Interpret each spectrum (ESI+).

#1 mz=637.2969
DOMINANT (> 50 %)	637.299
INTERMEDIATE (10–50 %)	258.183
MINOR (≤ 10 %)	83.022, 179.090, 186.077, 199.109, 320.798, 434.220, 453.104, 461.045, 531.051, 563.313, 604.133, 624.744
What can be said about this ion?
Neutral losses: C8H13NO5 to 434.220. Low-mass fragments fit 83.022 C3H3N2O+. Observed at 2.2 min.

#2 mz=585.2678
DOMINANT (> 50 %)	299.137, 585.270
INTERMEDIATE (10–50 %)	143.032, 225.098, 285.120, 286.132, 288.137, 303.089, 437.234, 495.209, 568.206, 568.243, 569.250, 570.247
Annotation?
Tentative composition C33H37N4O6+. This scan alone may not settle the call. Estimated probability 0.82. Observed at 2.9 min.
Fragment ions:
  m/z 225.098 C9H13N4O3+
  m/z 568.243 C33H34N3O6+ (NH3 lost)
  m/z 585.270 C33H37N4O6+ precursor
Ranked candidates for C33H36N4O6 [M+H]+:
  C=CC1=C(C)C(=O)NC1=Cc1[nH]c(Cc2[nH]c(C=C3NC(=O)C(C)=C3C=C)c(C)c2CCC(=O)O)c(CCC(=O)O)c1C (0.07)
  C=C=c1c(C)c(O)[nH]c1=Cc1[nH]c(Cc2[nH]c(C=c3[nH]c(O)c(C)c3=C=C)c(C)c2CCC(=O)O)c(CCC(=O)O)c1C (0.03)
  C=Cc1c(O)[nH]c(=Cc2[nH]c(Cc3[nH]c(C=c4[nH]c(O)c(C=C)c4=C)c(C)c3CCC(=O)O)c(CCC(=O)O)c2C)c1=C (0.03)
  not listed (0.87)

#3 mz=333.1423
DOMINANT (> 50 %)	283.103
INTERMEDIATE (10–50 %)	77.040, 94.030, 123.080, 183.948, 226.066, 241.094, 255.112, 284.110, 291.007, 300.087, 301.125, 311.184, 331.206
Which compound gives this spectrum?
The ion is C17H21N2O5+. This scan alone may not settle the call. Some main peaks are unassigned, so the spectrum may be mixed. Observed at 3.0 min.

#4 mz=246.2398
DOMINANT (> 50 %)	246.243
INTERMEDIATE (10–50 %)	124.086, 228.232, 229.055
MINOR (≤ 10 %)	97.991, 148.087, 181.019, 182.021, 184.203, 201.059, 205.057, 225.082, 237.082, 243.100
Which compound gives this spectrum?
Tentative composition C14H32NO2+. This scan alone may not settle the call. Observed at 3.3 min.

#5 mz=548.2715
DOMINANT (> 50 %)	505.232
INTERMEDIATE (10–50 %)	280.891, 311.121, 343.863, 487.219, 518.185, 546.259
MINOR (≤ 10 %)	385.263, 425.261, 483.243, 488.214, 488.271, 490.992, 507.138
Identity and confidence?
Tentative composition C27H44NNaO7P+. Another ion of the same compound would help confirm this. Estimated probability 0.72. Observed at 4.2 min.
Fragment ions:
  m/z 483.243 C23H41NaO7P+ (C4H3N lost)
  m/z 487.219 C25H37NaO6P+ (C2H7NO lost)
  m/z 488.214 C24H36NNaO6P+ (C3H8O lost)
  m/z 505.232 C25H39NaO7P+ (C2H5N lost)

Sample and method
Organism or sample type: Homo sapiens
Acquired on: maXis
Preparation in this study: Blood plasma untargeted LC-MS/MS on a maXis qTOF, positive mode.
Time: 300 min after dosing
Clinical group: before antibiotics
Material: blood plasma
Method: LC-MS/MS positive mode maXis
Treatment: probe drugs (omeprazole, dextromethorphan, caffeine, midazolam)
Data set: INN - Drug Metabolism Blood
MassIVE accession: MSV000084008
